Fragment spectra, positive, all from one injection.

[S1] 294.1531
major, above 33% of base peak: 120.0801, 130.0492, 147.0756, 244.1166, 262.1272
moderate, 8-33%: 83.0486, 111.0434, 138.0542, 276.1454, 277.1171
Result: Likely formula C12H23NO7 ([M+H]+, ion C12H24NO7+). Confidence 0.88. Observed at 79 s.
Assigned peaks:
  m/z 83.0486 C5H7O+
  m/z 111.0434 C6H7O2+
  m/z 120.0801 C8H10N+
  m/z 130.0492 C5H8NO3+
  m/z 138.0542 C7H8NO2+
  m/z 244.1166 C11H18NO5+
  m/z 262.1272 C11H20NO6+
Chance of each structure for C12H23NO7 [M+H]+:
  COC1OC(C)C(NC(=O)C(O)CCO)C(O)C1OC, p=0.10
  none of these, p=0.90

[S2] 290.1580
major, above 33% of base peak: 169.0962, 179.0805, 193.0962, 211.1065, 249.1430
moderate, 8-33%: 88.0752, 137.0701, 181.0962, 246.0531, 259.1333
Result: By mass alone: 169.0962 C8H13N2O2+, 137.0701 C7H9N2O+, 88.0752 C4H10NO+. No formula scored well. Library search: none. Observed at 77 s.

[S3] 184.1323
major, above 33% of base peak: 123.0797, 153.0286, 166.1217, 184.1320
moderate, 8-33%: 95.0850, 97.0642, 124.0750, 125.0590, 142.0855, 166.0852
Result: The ion is C10H18NO2+. Confidence 1.00. Observed at 87 s.
Assigned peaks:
  m/z 95.0850 C7H11+
  m/z 97.0642 C6H9O+
  m/z 123.0797 C8H11O+
  m/z 124.0750 C7H10NO+
  m/z 125.0590 C7H9O2+
  m/z 142.0855 C7H12NO2+
  m/z 166.1217 C10H16NO+
  m/z 184.1320 precursor

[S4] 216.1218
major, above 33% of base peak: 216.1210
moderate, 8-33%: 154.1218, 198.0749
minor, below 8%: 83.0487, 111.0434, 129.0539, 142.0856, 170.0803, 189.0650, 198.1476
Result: The ion is C10H18NO4+. Confidence 0.94. Observed at 127 s.
Assigned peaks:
  m/z 83.0487 C5H7O+
  m/z 111.0434 C6H7O2+
  m/z 129.0539 C6H9O3+
  m/z 142.0856 C7H12NO2+
  m/z 154.1218 C9H16NO+
  m/z 170.0803 C8H12NO3+
  m/z 216.1210 precursor

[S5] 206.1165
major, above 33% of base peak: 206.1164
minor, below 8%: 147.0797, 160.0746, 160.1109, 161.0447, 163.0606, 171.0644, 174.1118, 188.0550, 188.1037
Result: Ion formula probably C12H16NO2+. Observed at 116 s.

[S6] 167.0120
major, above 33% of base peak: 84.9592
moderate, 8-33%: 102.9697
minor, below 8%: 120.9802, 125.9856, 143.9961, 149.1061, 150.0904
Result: Likely inorganic or metal-containing ion. Confidence 0.80. Observed at 106 s.

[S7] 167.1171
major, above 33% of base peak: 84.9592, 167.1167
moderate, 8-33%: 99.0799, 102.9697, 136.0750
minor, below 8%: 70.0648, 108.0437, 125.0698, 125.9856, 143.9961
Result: Ion formula probably C9H15N2O+. The call may need more than this one scan. Some main peaks are unassigned, so the spectrum may be mixed. Observed at 81 s.

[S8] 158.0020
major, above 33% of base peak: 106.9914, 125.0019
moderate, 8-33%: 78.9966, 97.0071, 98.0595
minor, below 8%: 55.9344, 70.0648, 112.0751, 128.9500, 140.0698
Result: No formula scored well. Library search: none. Observed at 104 s.

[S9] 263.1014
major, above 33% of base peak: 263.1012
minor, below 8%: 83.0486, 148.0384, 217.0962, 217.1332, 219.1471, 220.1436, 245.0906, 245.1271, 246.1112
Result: Ion formula probably C13H15N2O4+. The call may need more than this one scan. Confidence 0.76. Observed at 96 s.
Assigned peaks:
  m/z 83.0486 C5H7O+
  m/z 148.0384 C8H6NO2+
  m/z 217.0962 C12H13N2O2+
  m/z 245.0906 C13H13N2O3+
  m/z 263.1012 precursor
Chance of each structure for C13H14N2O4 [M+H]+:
  CC(=O)N1C(C(=O)O)CC2(O)c3ccccc3NC12, p=0.29
  2-acetamido-3-(2-oxo-1,3-dihydroindol-3-yl)propanoic acid, CC(=O)NC(CC1C(=O)Nc2ccccc21)C(=O)O, p=0.12
  none of these, p=0.59

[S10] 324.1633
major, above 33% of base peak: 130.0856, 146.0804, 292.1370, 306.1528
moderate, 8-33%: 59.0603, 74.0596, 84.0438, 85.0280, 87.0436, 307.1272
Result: The ion is C13H26NO8+. Class: Organooxygen compounds. A better scan would help confirm this. Confidence 0.97. Observed at 77 s.
Assigned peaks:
  m/z 74.0596 C3H8NO+
  m/z 84.0438 C4H6NO+
  m/z 85.0280 C4H5O2+
  m/z 87.0436 C4H7O2+
  m/z 130.0856 C6H12NO2+
  m/z 146.0804 C6H12NO3+
  m/z 292.1370 C12H22NO7+
  m/z 306.1528 C13H24NO7+

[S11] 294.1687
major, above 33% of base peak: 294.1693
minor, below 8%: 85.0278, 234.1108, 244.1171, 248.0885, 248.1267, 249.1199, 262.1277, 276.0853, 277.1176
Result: Ion formula probably C16H24NO4+. The call may need more than this one scan. Confidence 0.70. Observed at 103 s.
Assigned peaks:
  m/z 85.0278 C4H5O2+
  m/z 234.1108 C13H16NO3+
  m/z 248.1267 C14H18NO3+
  m/z 294.1693 precursor

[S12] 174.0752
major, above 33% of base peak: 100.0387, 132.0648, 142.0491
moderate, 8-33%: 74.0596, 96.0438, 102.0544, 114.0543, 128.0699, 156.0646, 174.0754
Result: Likely formula C7H11NO4 ([M+H]+, ion C7H12NO4+). Confidence 0.90. Observed at 93 s.
Assigned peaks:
  m/z 74.0596 C3H8NO+
  m/z 96.0438 C5H6NO+
  m/z 100.0387 C4H6NO2+
  m/z 102.0544 C4H8NO2+
  m/z 114.0543 C5H8NO2+
  m/z 128.0699 C6H10NO2+
  m/z 132.0648 C5H10NO3+
  m/z 142.0491 C6H8NO3+
  m/z 156.0646 C7H10NO3+
  m/z 174.0754 precursor

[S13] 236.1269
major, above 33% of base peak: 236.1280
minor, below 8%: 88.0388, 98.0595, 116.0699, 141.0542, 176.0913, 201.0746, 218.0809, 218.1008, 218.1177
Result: By mass alone: 141.0542 C7H9O3+, 116.0699 C5H10NO2+, 98.0595 C5H8NO+, 88.0388 C3H6NO2+. No formula scored well. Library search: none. Observed at 82 s.

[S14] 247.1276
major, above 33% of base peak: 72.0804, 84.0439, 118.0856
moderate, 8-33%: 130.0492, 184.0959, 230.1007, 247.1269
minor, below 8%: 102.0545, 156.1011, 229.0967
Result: [M+H]+ of C10H18N2O5, probably gamma-glutamylvaline, CC(C)C(NC(=O)CCC(N)C(=O)O)C(=O)O. Class: Carboxylic acids and derivatives. Confidence 0.70. Observed at 84 s.
Assigned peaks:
  m/z 72.0804 C4H10N+ valine immonium
  m/z 84.0439 C4H6NO+
  m/z 118.0856 C5H12NO2+ from *NC(C(=O)O)C(C)C
  m/z 130.0492 C5H8NO3+ from *C(=O)CCC(N)C(=O)O
  m/z 156.1011 C8H14NO2+
  m/z 184.0959 C9H14NO3+
  m/z 230.1007 C10H16NO5+
  m/z 247.1269 precursor
Chance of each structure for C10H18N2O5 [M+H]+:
  gamma-glutamylvaline, CC(C)C(NC(=O)CCC(N)C(=O)O)C(=O)O, p=0.70
  2-amino-5-[[(1S)-1-carboxybutyl]amino]-5-oxopentanoic acid, CCCC(NC(=O)CCC(N)C(=O)O)C(=O)O, p=0.04
  none of these, p=0.26

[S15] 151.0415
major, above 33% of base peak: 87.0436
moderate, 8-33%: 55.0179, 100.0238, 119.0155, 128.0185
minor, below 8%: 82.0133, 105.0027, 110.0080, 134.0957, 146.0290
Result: Likely formula C5H10O3S ([M+H]+, ion C5H11O3S+). Confidence 0.81. Observed at 77 s.
Assigned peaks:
  m/z 55.0179 C3H3O+
  m/z 87.0436 C4H7O2+
  m/z 119.0155 C4H7O2S+

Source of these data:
Listed for the study as a whole: environmental samples, Synechococcus
Mass spectrometer: Q Exactive Plus
Preparation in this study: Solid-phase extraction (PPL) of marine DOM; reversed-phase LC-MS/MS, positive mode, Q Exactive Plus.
Method: positive mode MS2, Q Exactive Plus
Material: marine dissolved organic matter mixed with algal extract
Project: DOM Inter-Laboratory-LCMS-2021-Lab030
Tags: DOM, Interlab study
